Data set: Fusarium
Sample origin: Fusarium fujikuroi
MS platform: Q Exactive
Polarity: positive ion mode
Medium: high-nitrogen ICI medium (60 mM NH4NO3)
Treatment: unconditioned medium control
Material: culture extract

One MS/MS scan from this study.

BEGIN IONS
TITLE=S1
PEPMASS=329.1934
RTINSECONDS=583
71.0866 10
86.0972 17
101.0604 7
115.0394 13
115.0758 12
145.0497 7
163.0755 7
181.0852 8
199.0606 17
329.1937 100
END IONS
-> By mass alone: 115.0758 C6H11O2+, 115.0394 C5H7O3+, 101.0604 C5H9O2+, 86.0972 C5H12N+. No confident formula. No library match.
